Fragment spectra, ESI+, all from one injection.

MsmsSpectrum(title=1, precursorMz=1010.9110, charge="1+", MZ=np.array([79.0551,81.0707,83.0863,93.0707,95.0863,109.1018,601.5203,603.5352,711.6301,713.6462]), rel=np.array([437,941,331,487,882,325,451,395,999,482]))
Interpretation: The ion is C65H120NO6+. Class: Glycerolipids. (p = 0.99). Eluted at 11.7 min. CE 40.

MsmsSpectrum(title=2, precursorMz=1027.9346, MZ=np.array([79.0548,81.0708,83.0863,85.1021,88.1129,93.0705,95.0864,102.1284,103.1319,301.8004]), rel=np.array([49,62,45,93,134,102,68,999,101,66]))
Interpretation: Ion formula probably C65H123N2O6+. This ion alone may not settle the call. (p = 0.87). Eluted at 11.9 min. CE 40.

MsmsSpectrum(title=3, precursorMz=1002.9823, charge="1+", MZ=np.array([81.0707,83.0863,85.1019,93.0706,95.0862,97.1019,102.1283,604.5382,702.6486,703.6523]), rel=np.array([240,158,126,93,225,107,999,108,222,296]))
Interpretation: Small ions: 102.1283 C6H16N+, 97.1019 C7H13+, 95.0862 C7H11+, 93.0706 C7H9+, 85.1019 C6H13+, 83.0863 C6H11+, 81.0707 C6H9+. No confident formula. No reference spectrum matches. The spectrum may be mixed. Eluted at 12.0 min. CE 40.

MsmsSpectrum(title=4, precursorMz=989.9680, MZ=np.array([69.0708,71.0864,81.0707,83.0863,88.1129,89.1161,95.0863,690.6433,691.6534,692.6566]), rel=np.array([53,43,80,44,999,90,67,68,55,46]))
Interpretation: Small ions: 95.0863 C7H11+, 88.1129 C5H14N+, 81.0707 C6H9+, 69.0708 C5H9+. No confident formula. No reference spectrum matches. The spectrum may be mixed. Eluted at 12.0 min. CE 40.

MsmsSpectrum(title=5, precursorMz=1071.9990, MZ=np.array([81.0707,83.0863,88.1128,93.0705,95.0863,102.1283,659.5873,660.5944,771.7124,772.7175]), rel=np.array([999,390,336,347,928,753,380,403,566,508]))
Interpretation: Ion formula probably C68H131N2O6+. This ion alone may not settle the call. (p = 0.75). Eluted at 12.2 min. CE 40.

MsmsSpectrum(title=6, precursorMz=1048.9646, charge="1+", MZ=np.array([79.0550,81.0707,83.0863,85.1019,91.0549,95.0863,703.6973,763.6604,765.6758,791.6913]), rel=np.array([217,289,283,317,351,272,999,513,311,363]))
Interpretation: Small ions: 95.0863 C7H11+, 91.0549 C7H7+, 85.1019 C6H13+, 83.0863 C6H11+, 81.0707 C6H9+, 79.0550 C6H7+. No confident formula. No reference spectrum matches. Eluted at 12.2 min. CE 40.

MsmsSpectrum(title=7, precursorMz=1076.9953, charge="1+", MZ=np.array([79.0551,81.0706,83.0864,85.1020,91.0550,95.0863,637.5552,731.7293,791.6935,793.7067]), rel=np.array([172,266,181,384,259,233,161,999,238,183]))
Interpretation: Small ions: 95.0863 C7H11+, 91.0550 C7H7+, 85.1020 C6H13+, 83.0864 C6H11+, 81.0706 C6H9+, 79.0551 C6H7+. No confident formula. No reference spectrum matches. Eluted at 12.2 min. CE 40.

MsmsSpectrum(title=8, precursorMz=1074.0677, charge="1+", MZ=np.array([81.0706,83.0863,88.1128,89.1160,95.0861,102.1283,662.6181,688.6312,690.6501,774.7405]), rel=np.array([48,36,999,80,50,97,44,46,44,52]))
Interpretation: Small ions: 102.1283 C6H16N+, 88.1128 C5H14N+. No confident formula. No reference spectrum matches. Eluted at 12.3 min. CE 40.

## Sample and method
Sample origin: Homo sapiens; Rickettsia parkeri
Mass spectrometer: Thermo Q Exactive HF hybrid Orbitrap
Material: A549 cells
Treatment: Rickettsia parkeri infection
Strain: A549
Time: 4 days
Study: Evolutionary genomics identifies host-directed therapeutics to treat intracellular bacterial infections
